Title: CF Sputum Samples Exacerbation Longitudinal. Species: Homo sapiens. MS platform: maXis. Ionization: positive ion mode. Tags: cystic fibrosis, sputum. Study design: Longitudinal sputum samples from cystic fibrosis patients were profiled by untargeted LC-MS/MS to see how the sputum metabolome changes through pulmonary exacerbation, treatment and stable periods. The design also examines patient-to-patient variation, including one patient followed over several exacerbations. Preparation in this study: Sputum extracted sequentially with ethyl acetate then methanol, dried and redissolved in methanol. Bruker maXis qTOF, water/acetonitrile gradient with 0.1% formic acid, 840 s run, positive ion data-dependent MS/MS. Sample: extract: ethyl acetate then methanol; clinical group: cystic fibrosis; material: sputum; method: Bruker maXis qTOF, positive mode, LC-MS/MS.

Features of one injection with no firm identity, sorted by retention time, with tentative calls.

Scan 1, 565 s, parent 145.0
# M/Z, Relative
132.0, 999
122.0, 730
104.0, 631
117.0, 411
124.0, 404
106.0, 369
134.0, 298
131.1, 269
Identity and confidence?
Likely inorganic or metal-containing ion.

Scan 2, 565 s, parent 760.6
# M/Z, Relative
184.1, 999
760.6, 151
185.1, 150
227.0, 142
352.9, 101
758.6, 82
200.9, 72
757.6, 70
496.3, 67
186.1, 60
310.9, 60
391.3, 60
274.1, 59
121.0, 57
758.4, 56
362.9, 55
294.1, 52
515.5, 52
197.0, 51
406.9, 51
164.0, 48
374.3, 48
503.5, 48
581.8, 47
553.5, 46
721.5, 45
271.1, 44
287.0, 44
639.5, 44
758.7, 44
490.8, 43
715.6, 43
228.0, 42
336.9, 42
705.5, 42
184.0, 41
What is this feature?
C42H83NO8P+; most likely C42H82NO8P as [M+H]+. No structure assigned. Class: Glycerophospholipids.

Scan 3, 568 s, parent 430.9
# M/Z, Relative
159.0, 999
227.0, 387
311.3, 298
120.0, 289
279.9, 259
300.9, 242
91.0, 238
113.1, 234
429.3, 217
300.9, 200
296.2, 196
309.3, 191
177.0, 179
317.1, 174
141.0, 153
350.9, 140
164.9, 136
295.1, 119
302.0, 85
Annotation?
Likely inorganic or metal-containing ion. This scan alone may not settle the call.

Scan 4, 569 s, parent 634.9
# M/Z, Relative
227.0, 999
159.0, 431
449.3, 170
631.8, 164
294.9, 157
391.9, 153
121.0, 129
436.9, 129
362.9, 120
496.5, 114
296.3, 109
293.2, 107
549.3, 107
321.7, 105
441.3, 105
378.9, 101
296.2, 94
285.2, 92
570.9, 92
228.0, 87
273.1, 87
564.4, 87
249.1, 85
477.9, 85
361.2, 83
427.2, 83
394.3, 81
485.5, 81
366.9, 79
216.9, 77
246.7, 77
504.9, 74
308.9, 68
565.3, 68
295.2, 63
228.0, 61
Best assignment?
Likely inorganic or metal-containing ion. This scan alone may not settle the call.

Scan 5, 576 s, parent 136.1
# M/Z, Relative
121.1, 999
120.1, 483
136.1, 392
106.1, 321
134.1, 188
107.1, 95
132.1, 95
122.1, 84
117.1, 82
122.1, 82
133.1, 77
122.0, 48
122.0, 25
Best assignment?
Ion formula probably C9H14N+. This scan alone may not settle the call.

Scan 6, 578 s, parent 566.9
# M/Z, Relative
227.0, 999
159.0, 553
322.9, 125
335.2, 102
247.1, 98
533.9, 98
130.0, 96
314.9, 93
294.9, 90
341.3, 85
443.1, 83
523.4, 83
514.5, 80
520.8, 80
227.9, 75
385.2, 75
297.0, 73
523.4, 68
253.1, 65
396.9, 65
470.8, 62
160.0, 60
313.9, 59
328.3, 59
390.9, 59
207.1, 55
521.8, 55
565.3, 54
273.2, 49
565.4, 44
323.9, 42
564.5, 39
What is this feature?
Probably not a sample metabolite as such: salt cluster ion, C8O8F12Na5+. This scan alone may not settle the call.

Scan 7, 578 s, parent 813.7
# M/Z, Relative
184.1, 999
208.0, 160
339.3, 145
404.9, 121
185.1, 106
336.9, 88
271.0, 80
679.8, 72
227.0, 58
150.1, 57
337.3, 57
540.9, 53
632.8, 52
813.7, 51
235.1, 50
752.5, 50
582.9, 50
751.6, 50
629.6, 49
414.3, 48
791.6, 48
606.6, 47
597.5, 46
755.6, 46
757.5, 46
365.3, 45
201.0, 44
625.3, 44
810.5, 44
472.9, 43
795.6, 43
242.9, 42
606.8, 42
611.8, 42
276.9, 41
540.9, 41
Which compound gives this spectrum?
Ion formula probably C47H94N2O6P+.

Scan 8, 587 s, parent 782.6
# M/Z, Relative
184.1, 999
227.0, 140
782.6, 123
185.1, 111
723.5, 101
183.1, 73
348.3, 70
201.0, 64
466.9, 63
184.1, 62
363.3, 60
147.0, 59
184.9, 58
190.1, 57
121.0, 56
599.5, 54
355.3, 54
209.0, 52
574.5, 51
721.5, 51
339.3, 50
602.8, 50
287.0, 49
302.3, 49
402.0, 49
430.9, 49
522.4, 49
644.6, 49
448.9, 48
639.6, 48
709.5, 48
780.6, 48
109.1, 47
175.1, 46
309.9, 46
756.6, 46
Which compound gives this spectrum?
Tentatively the lipid PC 36:4 (C44H80NO8P, [M+H]+). This scan alone may not settle the call.

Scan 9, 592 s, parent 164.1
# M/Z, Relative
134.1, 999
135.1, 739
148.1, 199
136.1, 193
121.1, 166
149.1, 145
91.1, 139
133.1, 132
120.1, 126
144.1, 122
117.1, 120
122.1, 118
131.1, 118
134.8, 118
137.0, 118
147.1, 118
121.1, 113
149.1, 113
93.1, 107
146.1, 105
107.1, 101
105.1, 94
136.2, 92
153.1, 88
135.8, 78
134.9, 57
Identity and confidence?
C11H18N+; most likely C11H17N as [M+H]+. No structure assigned.

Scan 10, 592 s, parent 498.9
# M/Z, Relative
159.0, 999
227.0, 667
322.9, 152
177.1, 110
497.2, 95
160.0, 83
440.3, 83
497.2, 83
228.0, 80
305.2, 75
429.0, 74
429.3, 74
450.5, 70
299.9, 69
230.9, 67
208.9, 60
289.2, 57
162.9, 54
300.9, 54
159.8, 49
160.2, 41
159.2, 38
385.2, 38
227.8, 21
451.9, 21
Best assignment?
Likely inorganic or metal-containing ion.

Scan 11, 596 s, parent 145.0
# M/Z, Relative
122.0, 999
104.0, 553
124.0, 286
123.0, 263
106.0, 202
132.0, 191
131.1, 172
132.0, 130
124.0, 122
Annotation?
Likely inorganic or metal-containing ion.

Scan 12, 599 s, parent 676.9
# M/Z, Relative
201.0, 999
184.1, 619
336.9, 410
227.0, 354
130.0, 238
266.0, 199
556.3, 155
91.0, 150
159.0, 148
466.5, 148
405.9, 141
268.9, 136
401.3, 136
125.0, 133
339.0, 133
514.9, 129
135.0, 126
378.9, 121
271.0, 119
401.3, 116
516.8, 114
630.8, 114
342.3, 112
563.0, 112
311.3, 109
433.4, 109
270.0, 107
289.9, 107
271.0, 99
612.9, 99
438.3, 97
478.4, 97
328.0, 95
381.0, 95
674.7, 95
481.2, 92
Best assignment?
Likely inorganic or metal-containing ion.

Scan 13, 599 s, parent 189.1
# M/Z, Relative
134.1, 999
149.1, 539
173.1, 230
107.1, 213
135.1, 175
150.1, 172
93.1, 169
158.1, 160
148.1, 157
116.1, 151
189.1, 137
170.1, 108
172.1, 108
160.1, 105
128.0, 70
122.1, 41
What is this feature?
Ion formula probably C12H17N2+. This scan alone may not settle the call.

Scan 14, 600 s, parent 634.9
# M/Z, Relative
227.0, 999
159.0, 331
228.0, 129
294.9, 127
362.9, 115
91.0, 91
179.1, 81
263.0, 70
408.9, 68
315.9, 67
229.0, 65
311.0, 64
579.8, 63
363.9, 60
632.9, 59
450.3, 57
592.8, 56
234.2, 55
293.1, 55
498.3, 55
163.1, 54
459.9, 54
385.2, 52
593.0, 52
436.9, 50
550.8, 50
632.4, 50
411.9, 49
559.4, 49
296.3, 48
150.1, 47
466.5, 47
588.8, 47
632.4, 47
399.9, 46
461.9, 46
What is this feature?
Likely inorganic or metal-containing ion.

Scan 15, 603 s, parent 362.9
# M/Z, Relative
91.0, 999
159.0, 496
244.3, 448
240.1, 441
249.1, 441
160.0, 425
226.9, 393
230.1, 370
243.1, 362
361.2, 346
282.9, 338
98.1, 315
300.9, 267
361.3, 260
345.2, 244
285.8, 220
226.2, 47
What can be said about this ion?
Likely inorganic or metal-containing ion. This scan alone may not settle the call.
